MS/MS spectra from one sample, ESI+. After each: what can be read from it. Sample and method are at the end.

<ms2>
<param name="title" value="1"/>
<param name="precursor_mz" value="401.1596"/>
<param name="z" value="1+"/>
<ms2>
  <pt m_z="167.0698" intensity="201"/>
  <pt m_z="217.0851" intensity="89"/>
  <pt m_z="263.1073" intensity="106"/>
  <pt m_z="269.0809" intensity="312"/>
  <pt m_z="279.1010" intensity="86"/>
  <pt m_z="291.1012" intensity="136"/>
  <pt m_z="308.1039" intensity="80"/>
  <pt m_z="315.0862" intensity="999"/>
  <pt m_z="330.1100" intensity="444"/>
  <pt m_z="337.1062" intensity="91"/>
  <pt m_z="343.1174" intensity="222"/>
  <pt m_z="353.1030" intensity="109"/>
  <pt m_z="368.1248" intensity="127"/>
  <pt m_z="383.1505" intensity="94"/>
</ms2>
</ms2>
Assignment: Tentatively syringaresinol, COc1cc(C2OCC3C(c4cc(OC)c(O)c(OC)c4)OCC23)cc(OC)c1O or a related isomer (C22H26O8, [M+H-H2O]+). Observed at 7.2 min.
Fragment ions: 167.0698: C9H11O3+; 217.0851: C13H13O3+; 269.0809: C16H13O4+; 279.1010: C18H15O3+; 291.1012: C19H15O3+; 315.0862: C17H15O6+ loss of C5H10O; 337.1062: C20H17O5+ loss of C2H8O2; 343.1174: C19H19O6+ loss of C3H6O; 368.1248: C21H20O6+•
Chance of each structure for C22H26O8 [M+H-H2O]+: syringaresinol, COc1cc(C2OCC3C(c4cc(OC)c(O)c(OC)c4)OCC23)cc(OC)c1O: 0.30; something else: 0.70

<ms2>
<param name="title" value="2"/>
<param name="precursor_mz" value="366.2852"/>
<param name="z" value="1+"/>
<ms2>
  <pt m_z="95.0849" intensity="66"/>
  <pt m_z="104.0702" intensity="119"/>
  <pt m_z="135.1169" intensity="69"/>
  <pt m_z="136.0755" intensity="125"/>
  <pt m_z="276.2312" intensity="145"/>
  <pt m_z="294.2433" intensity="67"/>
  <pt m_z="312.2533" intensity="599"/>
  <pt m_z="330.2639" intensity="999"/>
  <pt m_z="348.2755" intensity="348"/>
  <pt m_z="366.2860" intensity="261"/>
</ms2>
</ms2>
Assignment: C18H40NO6+; most likely C18H39NO6 as [M+H]+. No structure assigned. Observed at 8.0 min.

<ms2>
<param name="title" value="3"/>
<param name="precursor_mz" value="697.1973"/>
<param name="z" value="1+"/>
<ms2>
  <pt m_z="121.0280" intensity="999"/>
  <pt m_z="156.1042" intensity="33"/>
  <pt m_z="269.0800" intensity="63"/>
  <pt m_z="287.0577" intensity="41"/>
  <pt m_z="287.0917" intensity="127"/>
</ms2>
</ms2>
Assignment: Tentative composition C31H37O18+. Observed at 8.3 min.
Fragment ions: 121.0280: C7H5O2+; 269.0800: C16H13O4+

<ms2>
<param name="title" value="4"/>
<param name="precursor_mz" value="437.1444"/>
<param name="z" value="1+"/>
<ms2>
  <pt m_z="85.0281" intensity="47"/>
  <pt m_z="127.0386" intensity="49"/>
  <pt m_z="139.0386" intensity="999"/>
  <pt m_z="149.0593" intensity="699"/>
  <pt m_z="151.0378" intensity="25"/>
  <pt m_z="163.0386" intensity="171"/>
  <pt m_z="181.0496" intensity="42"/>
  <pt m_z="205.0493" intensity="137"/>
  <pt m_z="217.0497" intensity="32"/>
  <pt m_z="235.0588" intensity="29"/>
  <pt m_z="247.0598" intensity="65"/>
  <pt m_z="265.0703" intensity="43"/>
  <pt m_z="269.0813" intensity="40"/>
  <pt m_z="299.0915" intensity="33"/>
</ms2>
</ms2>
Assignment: Tentatively OCC1OC(Oc2cc(O)c3c(c2)OC(c2ccc(O)cc2)C(O)C3)C(O)C(O)C1O or a related isomer (C21H24O10, [M+H]+). Class: Flavonoids. A better scan would help confirm this. Observed at 8.4 min.
Fragment ions: 85.0281: C4H5O2+; 127.0386: C6H7O3+; 139.0386: C7H7O3+; 149.0593: C9H9O2+; 163.0386: C9H7O3+; 181.0496: C9H9O4+; 205.0493: C11H9O4+; 247.0598: C13H11O5+; 265.0703: C13H13O6+

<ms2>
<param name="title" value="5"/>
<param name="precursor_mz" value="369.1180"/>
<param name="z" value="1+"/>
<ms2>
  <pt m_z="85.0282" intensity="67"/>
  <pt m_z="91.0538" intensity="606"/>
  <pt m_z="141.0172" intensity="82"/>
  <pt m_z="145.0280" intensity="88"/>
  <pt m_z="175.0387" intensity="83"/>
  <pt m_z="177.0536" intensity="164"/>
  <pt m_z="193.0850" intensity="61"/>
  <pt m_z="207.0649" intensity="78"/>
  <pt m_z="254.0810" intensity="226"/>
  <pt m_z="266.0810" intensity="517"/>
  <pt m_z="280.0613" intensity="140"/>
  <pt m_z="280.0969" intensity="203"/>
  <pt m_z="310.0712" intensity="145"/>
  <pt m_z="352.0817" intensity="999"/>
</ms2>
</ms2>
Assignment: By mass alone: 91.0538 C7H7+, 85.0282 C4H5O2+. Often a marker: 91.0538 (benzyl or tropylium); isomers are possible. Formula: undetermined. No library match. Observed at 8.5 min.

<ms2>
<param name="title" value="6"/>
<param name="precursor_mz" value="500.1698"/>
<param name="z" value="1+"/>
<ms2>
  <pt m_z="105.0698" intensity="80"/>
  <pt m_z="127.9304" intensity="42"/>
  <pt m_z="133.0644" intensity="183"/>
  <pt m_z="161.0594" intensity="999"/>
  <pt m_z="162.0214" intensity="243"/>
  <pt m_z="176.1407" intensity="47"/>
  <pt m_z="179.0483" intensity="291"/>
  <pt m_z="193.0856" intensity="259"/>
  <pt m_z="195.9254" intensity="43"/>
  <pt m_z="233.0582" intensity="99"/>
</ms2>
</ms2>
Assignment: Tentatively S-sinapylglutathione, COc1cc(C=CCSCC(NC(=O)CCC(N)C(=O)O)C(=O)NCC(=O)O)cc(OC)c1O or a related isomer (C21H29N3O9S, [M+H]+). Class: Carboxylic acids and derivatives. Observed at 8.6 min.
Fragment ions: 105.0698: C8H9+; 133.0644: C9H9O+; 161.0594: C10H9O2+; 162.0214: C5H8NO3S+; 193.0856: C11H13O3+
Chance of each structure for C21H29N3O9S [M+H]+: S-sinapylglutathione, COc1cc(C=CCSCC(NC(=O)CCC(N)C(=O)O)C(=O)NCC(=O)O)cc(OC)c1O: 0.43; sinapyl-glutathione, COc1cc(C=CCNC(CCC(=O)NC(CS)C(=O)NCC(=O)O)C(=O)O)cc(OC)c1O: 0.06; something else: 0.51

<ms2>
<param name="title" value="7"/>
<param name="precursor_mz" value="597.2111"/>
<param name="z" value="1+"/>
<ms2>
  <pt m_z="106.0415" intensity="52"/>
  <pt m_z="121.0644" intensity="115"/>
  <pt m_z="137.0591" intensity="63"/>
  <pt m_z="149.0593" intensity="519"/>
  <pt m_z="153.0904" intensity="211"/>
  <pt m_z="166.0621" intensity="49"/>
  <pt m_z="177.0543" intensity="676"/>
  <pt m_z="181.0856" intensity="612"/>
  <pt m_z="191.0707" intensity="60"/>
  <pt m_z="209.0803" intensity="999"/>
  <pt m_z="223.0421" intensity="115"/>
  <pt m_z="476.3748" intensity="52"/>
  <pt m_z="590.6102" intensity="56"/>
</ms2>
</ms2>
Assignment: By mass alone: 121.0644 C8H9O+. Candidate ion formulas, none certain: C21H38N2NaO16+ (score 0.26, explains 88%). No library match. Observed at 8.7 min.

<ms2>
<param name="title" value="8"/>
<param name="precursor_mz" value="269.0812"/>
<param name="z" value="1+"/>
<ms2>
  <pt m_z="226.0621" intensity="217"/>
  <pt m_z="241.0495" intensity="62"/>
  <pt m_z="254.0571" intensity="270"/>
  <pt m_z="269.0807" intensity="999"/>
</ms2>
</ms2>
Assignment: C16H13O4+; most likely C16H12O4 as [M+H]+. No structure assigned. Observed at 8.7 min.
Fragment ions: 226.0621: C14H10O3+•; 241.0495: C14H9O4+ loss of C2H4; 254.0571: C15H10O4+•; 269.0807: C16H13O4+ precursor

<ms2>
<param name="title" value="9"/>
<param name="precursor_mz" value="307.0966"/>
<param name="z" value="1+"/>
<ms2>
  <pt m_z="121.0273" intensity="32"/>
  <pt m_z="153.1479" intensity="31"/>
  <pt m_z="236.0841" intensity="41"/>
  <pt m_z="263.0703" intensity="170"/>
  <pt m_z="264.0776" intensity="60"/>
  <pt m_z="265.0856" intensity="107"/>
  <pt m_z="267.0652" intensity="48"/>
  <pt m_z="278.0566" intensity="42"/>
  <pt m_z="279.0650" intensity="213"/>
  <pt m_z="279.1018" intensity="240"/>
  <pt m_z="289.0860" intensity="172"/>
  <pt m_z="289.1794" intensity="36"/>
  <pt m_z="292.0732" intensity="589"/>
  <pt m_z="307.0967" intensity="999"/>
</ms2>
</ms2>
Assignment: Ion formula C19H15O4+; adduct and structure open. Observed at 8.8 min.

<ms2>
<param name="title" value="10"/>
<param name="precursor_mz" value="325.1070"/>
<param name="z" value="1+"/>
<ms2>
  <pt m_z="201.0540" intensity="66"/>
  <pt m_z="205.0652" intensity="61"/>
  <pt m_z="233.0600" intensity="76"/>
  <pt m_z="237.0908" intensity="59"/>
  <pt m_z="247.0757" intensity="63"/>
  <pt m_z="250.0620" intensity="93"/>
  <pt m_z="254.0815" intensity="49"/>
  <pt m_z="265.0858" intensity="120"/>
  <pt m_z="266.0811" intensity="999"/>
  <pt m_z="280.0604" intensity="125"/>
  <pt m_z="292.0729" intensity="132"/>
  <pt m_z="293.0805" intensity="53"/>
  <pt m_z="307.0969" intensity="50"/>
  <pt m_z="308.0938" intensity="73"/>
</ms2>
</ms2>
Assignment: Tentative composition C19H17O5+. Observed at 9.0 min.

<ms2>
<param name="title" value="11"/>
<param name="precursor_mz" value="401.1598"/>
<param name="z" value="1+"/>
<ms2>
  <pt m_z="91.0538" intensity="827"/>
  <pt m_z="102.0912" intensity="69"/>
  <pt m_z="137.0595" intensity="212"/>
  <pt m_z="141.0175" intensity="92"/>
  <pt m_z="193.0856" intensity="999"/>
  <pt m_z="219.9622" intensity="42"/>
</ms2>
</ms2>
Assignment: Tentative composition C22H25O7+. Observed at 9.1 min.
Fragment ions: 91.0538: C7H7+; 137.0595: C8H9O2+; 141.0175: C6H5O4+; 193.0856: C11H13O3+

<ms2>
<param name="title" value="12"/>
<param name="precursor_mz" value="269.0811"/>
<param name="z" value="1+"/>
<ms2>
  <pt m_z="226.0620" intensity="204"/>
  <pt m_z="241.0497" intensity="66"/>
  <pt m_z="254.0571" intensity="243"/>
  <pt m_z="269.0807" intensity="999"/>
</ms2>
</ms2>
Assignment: C16H13O4+; most likely C16H12O4 as [M+H]+. No structure assigned. Observed at 9.2 min.
Fragment ions: 226.0620: C14H10O3+•; 241.0497: C14H9O4+ loss of C2H4; 254.0571: C15H10O4+•; 269.0807: C16H13O4+ precursor

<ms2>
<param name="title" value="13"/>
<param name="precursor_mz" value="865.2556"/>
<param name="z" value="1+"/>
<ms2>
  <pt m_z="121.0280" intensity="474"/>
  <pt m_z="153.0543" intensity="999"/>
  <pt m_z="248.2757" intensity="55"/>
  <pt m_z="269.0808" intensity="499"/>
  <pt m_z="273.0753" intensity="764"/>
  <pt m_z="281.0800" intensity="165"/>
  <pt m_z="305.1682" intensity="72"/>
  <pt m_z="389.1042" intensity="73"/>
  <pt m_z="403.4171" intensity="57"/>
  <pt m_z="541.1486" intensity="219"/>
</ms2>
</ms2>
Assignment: Mass differences fit C12H20O10 to 541.1486. By mass alone: 153.0543 C8H9O3+. Formula: undetermined. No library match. Observed at 9.3 min.

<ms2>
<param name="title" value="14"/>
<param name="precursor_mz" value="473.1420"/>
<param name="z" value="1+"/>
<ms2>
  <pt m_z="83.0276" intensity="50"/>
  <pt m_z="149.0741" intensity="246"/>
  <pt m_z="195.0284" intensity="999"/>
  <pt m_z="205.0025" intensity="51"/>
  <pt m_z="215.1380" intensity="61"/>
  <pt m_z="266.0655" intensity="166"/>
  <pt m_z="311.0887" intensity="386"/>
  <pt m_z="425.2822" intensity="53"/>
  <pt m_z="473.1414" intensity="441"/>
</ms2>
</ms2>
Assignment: C22H26NaO10+; most likely C22H26O10 as [M+Na]+. No structure assigned. Class: Flavonoids. Another ion of the same compound would help confirm this. Observed at 9.4 min.
Fragment ions: 195.0284: C9H7O5+; 311.0887: C16H16NaO5+; 473.1414: C22H26NaO10+ precursor

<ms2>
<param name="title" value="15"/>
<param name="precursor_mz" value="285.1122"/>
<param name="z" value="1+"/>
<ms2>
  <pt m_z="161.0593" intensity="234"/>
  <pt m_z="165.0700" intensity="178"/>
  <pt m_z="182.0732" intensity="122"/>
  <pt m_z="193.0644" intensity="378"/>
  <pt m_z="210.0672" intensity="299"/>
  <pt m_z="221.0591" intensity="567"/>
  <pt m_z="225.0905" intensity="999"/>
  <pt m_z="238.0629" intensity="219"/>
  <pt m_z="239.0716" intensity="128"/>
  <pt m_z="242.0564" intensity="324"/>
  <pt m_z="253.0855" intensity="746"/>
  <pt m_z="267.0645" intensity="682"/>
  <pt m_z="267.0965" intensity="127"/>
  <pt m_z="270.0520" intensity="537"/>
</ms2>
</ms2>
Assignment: C17H17O4+; most likely C17H16O4 as [M+H]+. No structure assigned. Observed at 9.5 min.
Fragment ions: 161.0593: C10H9O2+; 165.0700: C13H9+; 193.0644: C14H9O+ loss of C3H8O3; 210.0672: C14H10O2+•; 221.0591: C15H9O2+ loss of C2H8O2; 225.0905: C15H13O2+ loss of C2H4O2; 242.0564: C14H10O4+•; 253.0855: C16H13O3+ loss of CH4O

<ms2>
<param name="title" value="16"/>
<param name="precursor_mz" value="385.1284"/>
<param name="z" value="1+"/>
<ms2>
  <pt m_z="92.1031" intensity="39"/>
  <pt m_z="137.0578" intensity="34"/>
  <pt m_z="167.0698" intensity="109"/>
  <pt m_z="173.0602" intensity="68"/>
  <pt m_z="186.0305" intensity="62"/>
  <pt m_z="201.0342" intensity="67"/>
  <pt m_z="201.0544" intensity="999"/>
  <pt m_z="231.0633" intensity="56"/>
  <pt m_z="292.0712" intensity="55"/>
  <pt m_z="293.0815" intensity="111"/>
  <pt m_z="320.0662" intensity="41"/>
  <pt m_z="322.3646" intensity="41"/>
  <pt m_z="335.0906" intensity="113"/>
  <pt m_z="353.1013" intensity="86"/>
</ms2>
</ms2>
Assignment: C21H21O7+; most likely C21H20O7 as [M+H]+. No structure assigned. Observed at 9.5 min.
Fragment ions: 167.0698: C9H11O3+; 201.0544: C12H9O3+; 335.0906: C20H15O5+ loss of CH6O2; 353.1013: C20H17O6+ loss of CH4O

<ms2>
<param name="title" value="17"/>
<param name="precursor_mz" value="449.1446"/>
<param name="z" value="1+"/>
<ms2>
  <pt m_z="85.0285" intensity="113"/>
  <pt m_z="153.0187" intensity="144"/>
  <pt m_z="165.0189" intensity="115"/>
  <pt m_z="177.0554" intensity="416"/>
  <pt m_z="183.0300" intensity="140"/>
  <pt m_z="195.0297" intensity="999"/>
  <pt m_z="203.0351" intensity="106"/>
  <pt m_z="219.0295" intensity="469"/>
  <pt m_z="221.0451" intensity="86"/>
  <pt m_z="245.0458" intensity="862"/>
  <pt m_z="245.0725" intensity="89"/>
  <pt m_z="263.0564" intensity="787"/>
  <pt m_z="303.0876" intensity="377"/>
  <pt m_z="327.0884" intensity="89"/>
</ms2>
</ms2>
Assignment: Ion formula C22H25O10+; adduct and structure open. A better scan would help confirm this. Observed at 9.6 min.

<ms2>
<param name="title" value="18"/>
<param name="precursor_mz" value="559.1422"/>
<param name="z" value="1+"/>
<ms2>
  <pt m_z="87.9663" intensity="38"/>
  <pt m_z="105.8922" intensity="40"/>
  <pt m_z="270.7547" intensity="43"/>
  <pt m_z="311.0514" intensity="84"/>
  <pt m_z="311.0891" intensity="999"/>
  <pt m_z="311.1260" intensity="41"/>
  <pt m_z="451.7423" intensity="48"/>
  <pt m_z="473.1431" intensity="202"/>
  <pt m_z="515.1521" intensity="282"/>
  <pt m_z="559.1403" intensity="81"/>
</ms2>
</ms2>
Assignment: C25H28NaO13+; most likely C25H28O13 as [M+Na]+. No structure assigned. Observed at 9.8 min.

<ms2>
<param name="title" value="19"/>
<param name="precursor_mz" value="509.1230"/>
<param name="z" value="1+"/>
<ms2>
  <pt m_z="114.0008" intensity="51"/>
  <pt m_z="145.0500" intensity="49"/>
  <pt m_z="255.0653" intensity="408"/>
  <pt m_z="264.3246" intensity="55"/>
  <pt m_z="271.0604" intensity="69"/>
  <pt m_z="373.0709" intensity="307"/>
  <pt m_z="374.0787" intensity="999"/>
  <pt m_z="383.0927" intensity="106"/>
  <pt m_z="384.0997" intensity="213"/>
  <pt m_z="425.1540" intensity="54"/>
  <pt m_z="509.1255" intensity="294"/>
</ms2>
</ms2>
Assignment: Tentative composition C30H21O8+. Another ion of the same compound would help confirm this. Observed at 9.9 min.

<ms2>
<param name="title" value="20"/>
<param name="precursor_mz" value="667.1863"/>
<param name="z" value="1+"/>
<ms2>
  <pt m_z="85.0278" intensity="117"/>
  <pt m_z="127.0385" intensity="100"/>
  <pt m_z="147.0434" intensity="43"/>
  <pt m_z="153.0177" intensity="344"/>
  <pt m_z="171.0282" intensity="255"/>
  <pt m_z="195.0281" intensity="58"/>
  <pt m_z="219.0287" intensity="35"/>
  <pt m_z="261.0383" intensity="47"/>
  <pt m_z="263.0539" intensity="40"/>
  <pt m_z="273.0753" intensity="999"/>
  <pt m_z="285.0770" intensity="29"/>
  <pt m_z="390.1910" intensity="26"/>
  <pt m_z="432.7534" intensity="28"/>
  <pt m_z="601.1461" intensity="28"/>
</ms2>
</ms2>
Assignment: Tentatively 6''-O-Malonylnaringin, CC1OC(OC2C(Oc3cc(O)c4c(c3)OC(c3ccc(O)cc3)CC4=O)OC(COC(=O)CC(=O)O)C(O)C2O)C(O)C(O)C1O or a related isomer (C30H34O17, [M+H]+). Class: Flavonoids. Observed at 9.9 min.
Fragment ions: 85.0278: C4H5O2+; 127.0385: C6H7O3+; 147.0434: C9H7O2+; 153.0177: C7H5O4+; 171.0282: C7H7O5+; 195.0281: C9H7O5+; 261.0383: C13H9O6+; 273.0753: C15H13O5+
Chance of each structure for C30H34O17 [M+H]+: 6''-O-Malonylnaringin, CC1OC(OC2C(Oc3cc(O)c4c(c3)OC(c3ccc(O)cc3)CC4=O)OC(COC(=O)CC(=O)O)C(O)C2O)C(O)C(O)C1O: 0.54; something else: 0.46

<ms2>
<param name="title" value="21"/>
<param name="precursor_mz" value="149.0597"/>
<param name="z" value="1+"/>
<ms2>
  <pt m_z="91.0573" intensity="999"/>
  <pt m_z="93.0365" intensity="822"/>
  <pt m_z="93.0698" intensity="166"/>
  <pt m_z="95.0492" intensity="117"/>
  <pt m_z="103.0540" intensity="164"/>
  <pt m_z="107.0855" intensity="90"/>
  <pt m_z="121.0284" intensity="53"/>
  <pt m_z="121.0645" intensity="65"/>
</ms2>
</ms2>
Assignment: C9H9O2+; most likely C9H8O2 as [M+H]+. No structure assigned. Much of the strong signal is not assigned to this ion. Observed at 10.1 min.

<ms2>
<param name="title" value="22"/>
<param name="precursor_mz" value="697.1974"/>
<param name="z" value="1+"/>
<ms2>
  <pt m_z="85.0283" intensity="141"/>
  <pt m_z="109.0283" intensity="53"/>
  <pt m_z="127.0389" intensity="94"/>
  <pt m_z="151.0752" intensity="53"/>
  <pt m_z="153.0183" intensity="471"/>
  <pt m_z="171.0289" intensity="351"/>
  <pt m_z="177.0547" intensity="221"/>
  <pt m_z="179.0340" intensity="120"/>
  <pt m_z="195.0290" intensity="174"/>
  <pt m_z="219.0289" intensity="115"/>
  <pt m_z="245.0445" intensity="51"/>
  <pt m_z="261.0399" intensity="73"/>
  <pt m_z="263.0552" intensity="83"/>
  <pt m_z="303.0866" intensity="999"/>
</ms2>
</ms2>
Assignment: Ion formula C31H37O18+; adduct and structure open. Class: Flavonoids. Observed at 10.1 min.
Fragment ions: 85.0283: C4H5O2+; 109.0283: C6H5O2+; 127.0389: C6H7O3+; 151.0752: C9H11O2+; 153.0183: C7H5O4+; 171.0289: C7H7O5+; 177.0547: C10H9O3+; 179.0340: C9H7O4+; 195.0290: C9H7O5+; 219.0289: C11H7O5+; 245.0445: C13H9O5+; 263.0552: C13H11O6+

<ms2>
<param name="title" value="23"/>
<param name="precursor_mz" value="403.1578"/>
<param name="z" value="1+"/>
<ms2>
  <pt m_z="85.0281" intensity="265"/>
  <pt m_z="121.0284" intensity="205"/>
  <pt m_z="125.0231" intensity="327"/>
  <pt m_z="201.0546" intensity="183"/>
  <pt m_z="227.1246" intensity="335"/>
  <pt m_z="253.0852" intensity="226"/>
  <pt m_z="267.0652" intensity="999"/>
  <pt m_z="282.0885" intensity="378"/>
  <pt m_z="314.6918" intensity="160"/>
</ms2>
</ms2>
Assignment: Mass differences fit C6H8O6 to 227.1246. By mass alone: 125.0231 C6H5O3+, 85.0281 C4H5O2+. Formula: undetermined. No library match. Observed at 10.1 min.

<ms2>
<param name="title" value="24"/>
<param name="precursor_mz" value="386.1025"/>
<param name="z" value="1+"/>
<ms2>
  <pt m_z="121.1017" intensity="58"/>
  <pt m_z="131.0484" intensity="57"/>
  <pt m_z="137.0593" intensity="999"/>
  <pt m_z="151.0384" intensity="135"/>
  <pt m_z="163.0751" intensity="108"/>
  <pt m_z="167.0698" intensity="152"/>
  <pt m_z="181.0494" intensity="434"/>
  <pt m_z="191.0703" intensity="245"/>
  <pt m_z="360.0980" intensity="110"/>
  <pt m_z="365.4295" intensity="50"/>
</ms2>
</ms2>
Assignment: By mass alone: 167.0698 C9H11O3+, 137.0593 C8H9O2+, 131.0484 C9H7O+. Formula: undetermined. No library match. Observed at 10.2 min.

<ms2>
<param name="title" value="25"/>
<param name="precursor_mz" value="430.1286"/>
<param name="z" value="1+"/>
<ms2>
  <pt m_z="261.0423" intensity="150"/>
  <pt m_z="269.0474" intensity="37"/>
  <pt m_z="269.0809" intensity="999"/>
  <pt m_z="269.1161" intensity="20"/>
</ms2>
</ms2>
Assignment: Tentative composition C25H20NO6+. Class: Coumarins and derivatives. Observed at 10.3 min.
Fragment ions: 269.0809: C16H13O4+

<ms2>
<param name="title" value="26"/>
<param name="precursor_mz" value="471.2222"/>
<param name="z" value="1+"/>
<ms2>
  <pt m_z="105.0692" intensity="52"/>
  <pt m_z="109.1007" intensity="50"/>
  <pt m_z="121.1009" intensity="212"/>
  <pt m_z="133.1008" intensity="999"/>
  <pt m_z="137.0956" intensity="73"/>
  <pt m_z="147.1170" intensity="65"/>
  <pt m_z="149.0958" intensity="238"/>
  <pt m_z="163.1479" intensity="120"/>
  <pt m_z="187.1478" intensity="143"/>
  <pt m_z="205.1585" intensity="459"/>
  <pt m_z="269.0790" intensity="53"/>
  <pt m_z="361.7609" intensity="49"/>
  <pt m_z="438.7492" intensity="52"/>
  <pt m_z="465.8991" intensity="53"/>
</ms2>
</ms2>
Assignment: Tentative composition C23H35O10+. Observed at 10.3 min.
Fragment ions: 105.0692: C8H9+; 109.1007: C8H13+; 121.1009: C9H13+; 133.1008: C10H13+; 137.0956: C9H13O+; 147.1170: C11H15+; 149.0958: C10H13O+; 163.1479: C12H19+; 187.1478: C14H19+; 205.1585: C14H21O+

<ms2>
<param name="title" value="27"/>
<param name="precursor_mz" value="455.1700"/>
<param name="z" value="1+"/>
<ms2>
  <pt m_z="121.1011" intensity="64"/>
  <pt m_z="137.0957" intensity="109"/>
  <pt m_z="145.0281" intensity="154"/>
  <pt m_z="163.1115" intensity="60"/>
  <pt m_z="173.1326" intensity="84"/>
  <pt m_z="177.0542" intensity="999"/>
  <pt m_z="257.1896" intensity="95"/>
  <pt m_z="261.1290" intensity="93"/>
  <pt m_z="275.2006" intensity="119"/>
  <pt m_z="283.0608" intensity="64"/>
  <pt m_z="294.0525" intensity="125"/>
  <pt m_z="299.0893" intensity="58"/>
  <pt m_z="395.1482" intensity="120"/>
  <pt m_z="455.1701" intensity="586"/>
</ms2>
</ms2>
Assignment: Mass differences fit C2H4O2 to 395.1482. By mass alone: 163.1115 C11H15O+, 137.0957 C9H13O+, 121.1011 C9H13+. Formula: undetermined. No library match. Observed at 10.4 min.

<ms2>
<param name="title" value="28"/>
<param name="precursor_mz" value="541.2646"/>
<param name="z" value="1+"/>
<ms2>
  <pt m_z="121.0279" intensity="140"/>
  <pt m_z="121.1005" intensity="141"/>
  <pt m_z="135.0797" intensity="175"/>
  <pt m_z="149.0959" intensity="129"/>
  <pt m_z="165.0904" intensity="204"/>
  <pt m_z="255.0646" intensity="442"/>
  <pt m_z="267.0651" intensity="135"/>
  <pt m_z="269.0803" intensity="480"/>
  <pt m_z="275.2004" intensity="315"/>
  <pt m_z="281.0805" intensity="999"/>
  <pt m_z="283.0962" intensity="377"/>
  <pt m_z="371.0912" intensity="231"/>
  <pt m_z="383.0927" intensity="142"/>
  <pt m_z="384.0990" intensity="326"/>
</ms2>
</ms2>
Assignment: Tentative composition C27H41O11+. Observed at 10.4 min.
Fragment ions: 121.0279: C7H5O2+; 121.1005: C9H13+; 135.0797: C9H11O+; 149.0959: C10H13O+; 165.0904: C10H13O2+; 255.0646: C15H11O4+; 267.0651: C16H11O4+; 269.0803: C16H13O4+; 275.2004: C18H27O2+; 281.0805: C17H13O4+; 283.0962: C17H15O4+

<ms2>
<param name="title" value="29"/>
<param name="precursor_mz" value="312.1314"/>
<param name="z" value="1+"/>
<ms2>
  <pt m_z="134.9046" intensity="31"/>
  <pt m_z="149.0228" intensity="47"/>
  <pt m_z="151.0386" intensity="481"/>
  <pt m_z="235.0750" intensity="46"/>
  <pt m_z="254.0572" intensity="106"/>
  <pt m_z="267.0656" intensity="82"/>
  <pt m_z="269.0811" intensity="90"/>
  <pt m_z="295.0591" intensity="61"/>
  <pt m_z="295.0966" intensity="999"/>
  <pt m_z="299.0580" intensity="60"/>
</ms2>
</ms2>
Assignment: Tentative composition C19H19O4+. The selected precursor is its M+1 isotope peak. Observed at 10.5 min.

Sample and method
Organism or sample type: Sorghum bicolor
MS platform: Orbitrap Fusion
Study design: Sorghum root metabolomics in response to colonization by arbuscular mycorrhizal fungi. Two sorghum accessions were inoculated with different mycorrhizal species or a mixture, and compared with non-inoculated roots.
Sample metadata: method: HSS T3 reversed-phase LC, positive ESI, Orbitrap Fusion; material: root; strain: accession PI56
Project: Sorghum Root Metabolomics
